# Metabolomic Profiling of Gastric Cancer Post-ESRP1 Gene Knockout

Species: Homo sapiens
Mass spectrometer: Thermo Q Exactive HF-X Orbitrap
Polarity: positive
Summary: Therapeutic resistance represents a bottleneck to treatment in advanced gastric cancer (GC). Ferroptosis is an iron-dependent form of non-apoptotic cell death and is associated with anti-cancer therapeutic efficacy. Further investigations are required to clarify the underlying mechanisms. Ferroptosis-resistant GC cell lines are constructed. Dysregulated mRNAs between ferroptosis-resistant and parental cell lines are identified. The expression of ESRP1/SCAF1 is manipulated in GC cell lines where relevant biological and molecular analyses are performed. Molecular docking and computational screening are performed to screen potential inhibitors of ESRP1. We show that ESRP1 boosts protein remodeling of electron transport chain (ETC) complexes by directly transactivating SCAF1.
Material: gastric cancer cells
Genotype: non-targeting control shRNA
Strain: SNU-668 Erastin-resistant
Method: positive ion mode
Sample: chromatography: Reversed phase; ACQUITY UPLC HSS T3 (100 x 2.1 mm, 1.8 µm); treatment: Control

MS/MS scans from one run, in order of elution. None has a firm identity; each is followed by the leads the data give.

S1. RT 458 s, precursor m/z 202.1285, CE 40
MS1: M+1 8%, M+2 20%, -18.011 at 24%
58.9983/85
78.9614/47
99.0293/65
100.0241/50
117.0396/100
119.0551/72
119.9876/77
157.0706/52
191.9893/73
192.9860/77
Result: Losses from the precursor: C2H7N to 157.0706.

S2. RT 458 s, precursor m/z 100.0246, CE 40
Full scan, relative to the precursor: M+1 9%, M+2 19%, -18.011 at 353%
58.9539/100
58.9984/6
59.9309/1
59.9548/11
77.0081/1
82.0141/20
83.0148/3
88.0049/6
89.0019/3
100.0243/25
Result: Likely magnesium adduct ion: MgC2H6NO2+. Estimated probability 0.74.

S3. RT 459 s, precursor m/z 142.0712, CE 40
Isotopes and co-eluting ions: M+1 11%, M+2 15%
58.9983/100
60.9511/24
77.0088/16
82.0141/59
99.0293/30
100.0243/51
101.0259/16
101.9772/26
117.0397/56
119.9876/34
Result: Losses from the precursor: C3H6 to 100.0243.
